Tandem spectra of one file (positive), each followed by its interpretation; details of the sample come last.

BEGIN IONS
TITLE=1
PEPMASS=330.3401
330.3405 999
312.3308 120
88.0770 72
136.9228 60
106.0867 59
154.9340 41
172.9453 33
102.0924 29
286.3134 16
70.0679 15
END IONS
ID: Precursor loses H2O to 312.3308. The ion is C20H44NO2+. A better scan would help confirm this. RT = 394 s

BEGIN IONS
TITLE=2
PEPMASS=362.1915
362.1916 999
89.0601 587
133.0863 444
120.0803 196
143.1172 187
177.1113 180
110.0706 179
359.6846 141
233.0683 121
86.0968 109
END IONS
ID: Low-mass fragments fit 89.0601 C4H9O2+, 86.0968 C5H12N+. RT = 224 s

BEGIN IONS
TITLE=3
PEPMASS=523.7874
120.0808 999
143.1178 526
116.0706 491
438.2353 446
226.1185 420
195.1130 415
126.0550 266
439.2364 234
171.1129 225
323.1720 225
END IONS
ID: Low-mass fragments fit 116.0706 C5H10NO2+. RT = 227 s

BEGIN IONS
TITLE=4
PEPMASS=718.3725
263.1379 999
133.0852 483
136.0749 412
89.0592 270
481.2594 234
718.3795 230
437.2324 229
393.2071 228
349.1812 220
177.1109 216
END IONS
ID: Low-mass fragments fit 89.0592 C4H9O2+. RT = 247 s

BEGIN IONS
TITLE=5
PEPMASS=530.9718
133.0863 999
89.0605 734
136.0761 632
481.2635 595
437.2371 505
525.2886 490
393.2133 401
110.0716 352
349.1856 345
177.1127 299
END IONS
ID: Low-mass fragments fit 89.0605 C4H9O2+. RT = 258 s

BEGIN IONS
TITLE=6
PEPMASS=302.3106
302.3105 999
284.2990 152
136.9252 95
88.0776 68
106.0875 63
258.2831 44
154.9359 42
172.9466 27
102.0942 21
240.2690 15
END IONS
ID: Precursor loses H2O to 284.2990. Low-mass fragments fit 88.0776 C4H10NO+. RT = 357 s

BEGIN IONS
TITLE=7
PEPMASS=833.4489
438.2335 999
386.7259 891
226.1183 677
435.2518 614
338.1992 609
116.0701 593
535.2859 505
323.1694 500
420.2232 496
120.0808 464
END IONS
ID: Low-mass fragments fit 116.0701 C5H10NO2+. RT = 240 s

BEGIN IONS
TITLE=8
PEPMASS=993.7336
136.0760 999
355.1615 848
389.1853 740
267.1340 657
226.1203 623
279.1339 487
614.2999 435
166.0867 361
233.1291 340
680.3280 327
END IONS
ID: Unassigned. RT = 258 s

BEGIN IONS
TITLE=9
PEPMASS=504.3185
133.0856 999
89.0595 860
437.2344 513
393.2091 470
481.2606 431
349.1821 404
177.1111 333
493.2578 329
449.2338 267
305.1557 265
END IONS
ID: Low-mass fragments fit 89.0595 C4H9O2+. RT = 237 s

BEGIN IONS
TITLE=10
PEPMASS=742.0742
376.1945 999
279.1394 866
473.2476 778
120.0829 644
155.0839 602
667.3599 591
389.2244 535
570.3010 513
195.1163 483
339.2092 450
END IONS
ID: Unassigned. RT = 265 s

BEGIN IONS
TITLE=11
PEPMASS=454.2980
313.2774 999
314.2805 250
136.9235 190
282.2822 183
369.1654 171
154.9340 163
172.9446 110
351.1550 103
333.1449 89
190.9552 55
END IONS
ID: Precursor loses C2H8NO4P to 313.2774. Probably LPE 16:0, C21H44NO7P, as [M+H]+. RT = 392 s

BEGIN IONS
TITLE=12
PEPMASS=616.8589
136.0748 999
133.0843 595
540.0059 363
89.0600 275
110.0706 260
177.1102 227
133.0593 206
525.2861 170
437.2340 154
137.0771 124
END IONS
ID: Low-mass fragments fit 89.0600 C4H9O2+. RT = 250 s

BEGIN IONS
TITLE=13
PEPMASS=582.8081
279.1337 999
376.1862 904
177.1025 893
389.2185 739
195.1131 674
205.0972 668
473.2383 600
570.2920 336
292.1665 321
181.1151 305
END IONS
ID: Not annotated. RT = 230 s

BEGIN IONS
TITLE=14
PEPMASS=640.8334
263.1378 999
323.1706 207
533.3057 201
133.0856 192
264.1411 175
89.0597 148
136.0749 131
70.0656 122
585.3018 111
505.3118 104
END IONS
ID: Low-mass fragments fit 89.0597 C4H9O2+, 70.0656 C4H8N+. RT = 244 s

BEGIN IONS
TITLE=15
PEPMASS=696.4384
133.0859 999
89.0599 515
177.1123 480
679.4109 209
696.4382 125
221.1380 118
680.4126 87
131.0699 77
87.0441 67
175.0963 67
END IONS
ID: Precursor loses NH3 to 679.4109. [M+NH4]+ of C30H62O16, probably HO-PEG15-OH, OCCOCCOCCOCCOCCOCCOCCOCCOCCOCCOCCOCCOCCOCCOCCO. RT = 224 s.
Possible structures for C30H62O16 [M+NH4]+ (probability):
HO-PEG15-OH, OCCOCCOCCOCCOCCOCCOCCOCCOCCOCCOCCOCCOCCOCCOCCO, p=75%
none of these, p=25%

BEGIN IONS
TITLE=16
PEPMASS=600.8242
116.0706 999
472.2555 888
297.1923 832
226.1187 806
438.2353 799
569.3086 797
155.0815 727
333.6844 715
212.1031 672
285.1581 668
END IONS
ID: Low-mass fragments fit 116.0706 C5H10NO2+. RT = 228 s

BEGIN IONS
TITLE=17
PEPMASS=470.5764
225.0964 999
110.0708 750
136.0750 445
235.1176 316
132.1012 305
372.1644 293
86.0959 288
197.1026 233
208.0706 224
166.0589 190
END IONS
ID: Low-mass fragments fit 86.0959 C5H12N+. RT = 243 s

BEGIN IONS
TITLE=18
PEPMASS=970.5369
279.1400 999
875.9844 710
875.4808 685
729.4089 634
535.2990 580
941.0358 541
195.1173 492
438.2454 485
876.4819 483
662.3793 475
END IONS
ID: Unknown. RT = 269 s

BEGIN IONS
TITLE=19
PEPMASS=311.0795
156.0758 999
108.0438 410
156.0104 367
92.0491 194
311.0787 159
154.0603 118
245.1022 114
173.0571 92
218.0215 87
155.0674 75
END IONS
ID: [M+H]+ of C12H14N4O4S, probably Sulfadimethoxine, COc1cc(NS(=O)(=O)c2ccc(N)cc2)nc(OC)n1. RT = 242 s.
Possible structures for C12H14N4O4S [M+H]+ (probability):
Sulfadimethoxine, COc1cc(NS(=O)(=O)c2ccc(N)cc2)nc(OC)n1, p=79%
sulphamoprine, COc1cc(OC)nc(NS(=O)(=O)c2ccc(N)cc2)n1, p=9%
Sulfadoxine, COc1ncnc(NS(=O)(=O)c2ccc(N)cc2)c1OC, p=5%
none of these, p=7%

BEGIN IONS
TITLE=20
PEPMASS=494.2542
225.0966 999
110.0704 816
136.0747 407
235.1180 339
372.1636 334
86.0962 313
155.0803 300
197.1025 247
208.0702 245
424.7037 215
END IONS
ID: Low-mass fragments fit 86.0962 C5H12N+. RT = 248 s

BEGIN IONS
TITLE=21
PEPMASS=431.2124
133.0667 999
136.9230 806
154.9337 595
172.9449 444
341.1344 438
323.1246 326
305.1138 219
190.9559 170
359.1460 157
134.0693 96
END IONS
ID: Tentative composition C24H31O7+. Much of the strong signal is not assigned to this ion. RT = 348 s

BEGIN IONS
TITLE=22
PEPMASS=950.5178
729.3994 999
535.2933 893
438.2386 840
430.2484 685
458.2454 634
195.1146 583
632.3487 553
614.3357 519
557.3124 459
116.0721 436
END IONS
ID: Low-mass fragments fit 116.0721 C5H10NO2+. RT = 260 s

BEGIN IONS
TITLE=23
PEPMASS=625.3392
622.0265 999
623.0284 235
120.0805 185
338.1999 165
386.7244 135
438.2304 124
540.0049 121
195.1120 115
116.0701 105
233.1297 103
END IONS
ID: Low-mass fragments fit 116.0701 C5H10NO2+. RT = 240 s

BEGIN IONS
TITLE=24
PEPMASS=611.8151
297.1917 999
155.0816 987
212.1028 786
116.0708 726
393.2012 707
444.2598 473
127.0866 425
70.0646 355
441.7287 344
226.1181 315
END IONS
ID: Low-mass fragments fit 116.0708 C5H10NO2+, 70.0646 C4H8N+. RT = 231 s

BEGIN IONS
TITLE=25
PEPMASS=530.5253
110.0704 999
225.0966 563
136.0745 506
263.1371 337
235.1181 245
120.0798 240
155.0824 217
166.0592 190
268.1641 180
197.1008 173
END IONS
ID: Unknown. RT = 252 s

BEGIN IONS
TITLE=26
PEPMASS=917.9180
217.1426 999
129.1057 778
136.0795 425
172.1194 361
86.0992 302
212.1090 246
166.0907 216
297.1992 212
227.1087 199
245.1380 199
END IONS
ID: No annotation. RT = 282 s

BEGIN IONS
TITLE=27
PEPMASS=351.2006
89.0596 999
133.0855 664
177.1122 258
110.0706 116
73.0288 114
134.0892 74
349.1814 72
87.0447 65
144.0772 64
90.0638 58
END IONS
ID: Low-mass fragments fit 89.0596 C4H9O2+, 87.0447 C4H7O2+, 73.0288 C3H5O2+. RT = 223 s

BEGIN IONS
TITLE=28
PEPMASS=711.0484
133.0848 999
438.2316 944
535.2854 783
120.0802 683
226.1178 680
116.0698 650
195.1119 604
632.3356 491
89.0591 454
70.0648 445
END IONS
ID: Low-mass fragments fit 116.0698 C5H10NO2+, 89.0591 C4H9O2+, 70.0648 C4H8N+. RT = 248 s

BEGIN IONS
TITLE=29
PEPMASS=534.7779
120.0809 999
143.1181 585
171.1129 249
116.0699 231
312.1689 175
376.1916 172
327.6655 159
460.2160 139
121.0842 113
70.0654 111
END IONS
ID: Low-mass fragments fit 116.0699 C5H10NO2+, 70.0654 C4H8N+. RT = 227 s

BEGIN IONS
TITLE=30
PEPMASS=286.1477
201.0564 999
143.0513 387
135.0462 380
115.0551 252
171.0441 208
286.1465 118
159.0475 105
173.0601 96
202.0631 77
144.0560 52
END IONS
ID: Tentative composition C17H20NO3+. A better scan would help confirm this. RT = 342 s

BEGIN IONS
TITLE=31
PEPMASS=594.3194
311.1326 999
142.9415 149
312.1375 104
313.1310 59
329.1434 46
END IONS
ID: Tentative composition C24H49N3NaO12+. Another ion of the same compound would help confirm this. RT = 361 s

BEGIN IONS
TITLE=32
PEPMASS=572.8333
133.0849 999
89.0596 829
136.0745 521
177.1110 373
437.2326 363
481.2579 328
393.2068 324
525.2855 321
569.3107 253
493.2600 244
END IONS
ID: Low-mass fragments fit 89.0596 C4H9O2+. RT = 244 s

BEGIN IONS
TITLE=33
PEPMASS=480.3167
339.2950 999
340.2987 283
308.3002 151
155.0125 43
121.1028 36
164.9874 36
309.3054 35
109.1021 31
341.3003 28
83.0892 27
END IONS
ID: Precursor loses C2H8NO4P to 339.2950. The ion is C23H47NO7P+. RT = 402 s

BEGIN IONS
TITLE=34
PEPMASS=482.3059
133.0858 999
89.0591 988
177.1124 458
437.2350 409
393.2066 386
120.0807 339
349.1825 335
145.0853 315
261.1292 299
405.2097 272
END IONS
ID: Low-mass fragments fit 89.0591 C4H9O2+. RT = 235 s

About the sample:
Sample origin: Homo sapiens
Instrument: maXis
This injection: extract: methanol; time: time point 9; material: saliva
Title: SEED - Saliva Metabolomics
Repository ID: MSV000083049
